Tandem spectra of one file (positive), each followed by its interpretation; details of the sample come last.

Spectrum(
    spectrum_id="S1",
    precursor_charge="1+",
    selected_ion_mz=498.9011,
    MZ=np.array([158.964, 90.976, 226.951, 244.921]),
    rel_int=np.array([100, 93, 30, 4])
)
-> Probably not a sample metabolite as such: salt cluster ion, C7H3O10F6Na6+. RT = 45 s

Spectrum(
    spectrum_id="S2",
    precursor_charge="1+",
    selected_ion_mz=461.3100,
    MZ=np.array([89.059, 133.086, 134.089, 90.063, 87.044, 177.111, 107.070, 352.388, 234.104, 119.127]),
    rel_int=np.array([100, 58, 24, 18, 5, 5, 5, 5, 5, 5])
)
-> Candidate ion formulas, none certain: C24H45O8+ (score 0.40, explains 47%). Fragments with one fitting formula: 133.086 C6H13O3+, 107.070 C4H11O3+, 89.059 C4H9O2+, 87.044 C4H7O2+. Commonly read as 133.086 (polyethylene glycol unit), 89.059 (polyethylene glycol unit), though other structures fit. RT = 316 s

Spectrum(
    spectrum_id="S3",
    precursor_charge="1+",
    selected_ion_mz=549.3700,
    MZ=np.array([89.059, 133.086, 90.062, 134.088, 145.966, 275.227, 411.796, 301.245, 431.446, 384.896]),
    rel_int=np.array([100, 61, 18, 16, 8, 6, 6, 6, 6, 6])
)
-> Fragments with one fitting formula: 133.086 C6H13O3+, 89.059 C4H9O2+. Commonly read as 133.086 (polyethylene glycol unit), 89.059 (polyethylene glycol unit), though other structures fit. RT = 364 s

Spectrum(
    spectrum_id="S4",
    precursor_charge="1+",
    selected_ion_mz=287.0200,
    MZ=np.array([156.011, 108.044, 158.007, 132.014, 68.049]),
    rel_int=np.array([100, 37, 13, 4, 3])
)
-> Candidate ion formulas, none certain: C10H6F3N4OS+ (score 0.16, explains 81%). RT = 382 s

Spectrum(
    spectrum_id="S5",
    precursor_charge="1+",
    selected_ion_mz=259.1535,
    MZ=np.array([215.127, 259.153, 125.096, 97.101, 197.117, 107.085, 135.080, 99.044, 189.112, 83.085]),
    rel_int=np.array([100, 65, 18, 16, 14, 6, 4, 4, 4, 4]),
    assignment=["C11H19O4+ (loss of C2H4O)", "C13H23O5+ precursor", "C8H13O+", "C7H13+", "C11H17O3+ (loss of C2H6O2)", "C8H11+", "C9H11O+", "", "", ""]
)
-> Tentatively 1,4,7-trioxacyclohexadecane-8,16-dione, O=C1CCCCCCCC(=O)OCCOCCO1 (C13H22O5, [M+H]+). RT = 532 s.
Ranked candidates: 1,4,7-trioxacyclohexadecane-8,16-dione, O=C1CCCCCCCC(=O)OCCOCCO1 as [M+H]+ 55%; 9-[2-(2-hydroxyethoxy)ethoxy]-9-oxononanoic acid, O=C(O)CCCCCCCC(=O)OCCOCCO as [M+H-H2O]+ 5%; bis(2-hydroxyethyl) nonanedioate, O=C(CCCCCCCC(=O)OCCO)OCCO as [M+H-H2O]+ 4%; something else 36%

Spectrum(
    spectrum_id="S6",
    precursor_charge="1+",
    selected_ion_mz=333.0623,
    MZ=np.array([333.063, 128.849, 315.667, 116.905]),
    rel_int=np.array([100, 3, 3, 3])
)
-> The ion is C12H14N4NaO4S+. This ion alone may not settle the call. RT = 546 s

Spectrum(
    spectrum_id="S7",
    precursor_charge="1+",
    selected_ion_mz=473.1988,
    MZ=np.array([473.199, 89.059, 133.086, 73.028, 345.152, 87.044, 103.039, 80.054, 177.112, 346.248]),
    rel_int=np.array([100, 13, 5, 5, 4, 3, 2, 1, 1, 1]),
    assignment=["C20H34NaO11+ precursor", "C4H9O2+", "C6H13O3+", "C3H5O2+", "C14H26NaO8+", "C4H7O2+", "C4H7O3+", "", "C8H17O4+", ""]
)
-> Ion C20H34NaO11+, likely [M+Na]+ of C20H34O11; structure open. Likely class: Carboxylic acids and derivatives. This ion alone may not settle the call. RT = 547 s

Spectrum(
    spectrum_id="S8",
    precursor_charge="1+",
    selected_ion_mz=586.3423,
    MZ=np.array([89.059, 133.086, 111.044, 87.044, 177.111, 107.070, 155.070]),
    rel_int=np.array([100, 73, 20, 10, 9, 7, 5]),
    assignment=["C4H9O2+", "C6H13O3+", "C6H7O2+", "C4H7O2+", "C8H17O4+", "C4H11O3+", "C8H11O3+"]
)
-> Ion C26H52NO13+, likely [M+NH4]+ of C26H48O13; structure open. RT = 557 s

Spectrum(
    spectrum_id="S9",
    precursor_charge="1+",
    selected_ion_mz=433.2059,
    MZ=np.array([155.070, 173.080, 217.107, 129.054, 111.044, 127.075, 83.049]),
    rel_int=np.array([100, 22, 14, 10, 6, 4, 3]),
    assignment=["C8H11O3+", "C8H13O4+", "C10H17O5+", "C6H9O3+", "C6H7O2+", "", ""]
)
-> [M+H]+ of C20H32O10; a weak lead is 1,4,7,14,17,20-hexaoxacyclohexacosane-8,13,21,26-tetrone, O=C1CCCCC(=O)OCCOCCOC(=O)CCCCC(=O)OCCOCCO1 or something close to it. Likely class: Carboxylic acids and derivatives. RT = 561 s.
Ranked candidates for C20H32O10 [M+H]+: 1,4,7,14,17,20-hexaoxacyclohexacosane-8,13,21,26-tetrone, O=C1CCCCC(=O)OCCOCCOC(=O)CCCCC(=O)OCCOCCO1 39%; something else 61%

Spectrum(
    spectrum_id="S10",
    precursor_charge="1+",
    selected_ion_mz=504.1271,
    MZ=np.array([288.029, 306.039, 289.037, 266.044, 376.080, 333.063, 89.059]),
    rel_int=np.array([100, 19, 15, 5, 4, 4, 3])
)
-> Candidate ion formulas, none certain: C19H26N3O11S+ (score 0.65, explains 100%). The first would be C19H25N3O11S as [M+H]+. Under C19H26N3O11S+: peaks explained: 376.080 C13H18N3O8S+, 333.063 C13H17O8S+, 289.037 C11H13O7S+. RT = 562 s

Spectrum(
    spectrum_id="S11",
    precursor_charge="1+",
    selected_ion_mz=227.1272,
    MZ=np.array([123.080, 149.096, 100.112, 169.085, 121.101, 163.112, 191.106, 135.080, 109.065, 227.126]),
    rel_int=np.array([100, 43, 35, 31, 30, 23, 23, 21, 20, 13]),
    assignment=["C8H11O+", "C10H13O+ (loss of C2H6O3)", "", "C9H13O3+ (loss of C3H6O)", "C9H13+", "C11H15O+ (loss of CH2O2 + H2O)", "C12H15O2+ (loss of 2 H2O)", "C9H11O+ (loss of C3H8O3)", "C7H9O+", "C12H19O4+ precursor"]
)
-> Ion C12H19O4+, likely [M+H]+ of C12H18O4; structure open. RT = 573 s

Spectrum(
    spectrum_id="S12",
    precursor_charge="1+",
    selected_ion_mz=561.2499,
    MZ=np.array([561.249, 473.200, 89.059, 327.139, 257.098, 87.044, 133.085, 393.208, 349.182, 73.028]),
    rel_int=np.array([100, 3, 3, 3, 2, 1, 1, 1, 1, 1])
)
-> Fragments with one fitting formula: 133.085 C6H13O3+, 89.059 C4H9O2+, 87.044 C4H7O2+, 73.028 C3H5O2+. Commonly read as 133.085 (polyethylene glycol unit), 89.059 (polyethylene glycol unit), though other structures fit. RT = 577 s

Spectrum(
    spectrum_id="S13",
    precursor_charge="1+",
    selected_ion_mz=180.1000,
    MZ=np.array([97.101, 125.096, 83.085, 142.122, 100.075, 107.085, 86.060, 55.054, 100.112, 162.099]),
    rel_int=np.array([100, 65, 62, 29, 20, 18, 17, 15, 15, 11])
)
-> Fragments with one fitting formula: 125.096 C8H13O+, 107.085 C8H11+, 100.112 C6H14N+, 100.075 C5H10NO+, 97.101 C7H13+, 86.060 C4H8NO+, 83.085 C6H11+, 55.054 C4H7+. RT = 584 s

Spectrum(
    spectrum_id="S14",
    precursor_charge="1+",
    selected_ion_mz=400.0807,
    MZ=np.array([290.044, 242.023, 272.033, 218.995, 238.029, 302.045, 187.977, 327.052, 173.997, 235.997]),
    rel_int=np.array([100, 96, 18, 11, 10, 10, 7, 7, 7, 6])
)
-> Probably not a sample metabolite as such: iron adduct ion, FeC16H24O8+. RT = 621 s

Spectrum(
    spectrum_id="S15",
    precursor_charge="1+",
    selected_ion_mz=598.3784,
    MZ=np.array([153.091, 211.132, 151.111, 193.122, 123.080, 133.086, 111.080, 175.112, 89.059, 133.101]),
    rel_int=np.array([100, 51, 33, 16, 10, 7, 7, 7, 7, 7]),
    assignment=["C9H13O2+", "C12H19O3+", "C10H15O+", "C12H17O2+", "C8H11O+", "C6H13O3+", "C7H11O+", "C12H15O+", "C4H9O2+", "C10H13+"]
)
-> Ion formula probably C28H56NO12+. RT = 633 s

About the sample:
Acquired on: Q Exactive
Run type: blank
Dataset: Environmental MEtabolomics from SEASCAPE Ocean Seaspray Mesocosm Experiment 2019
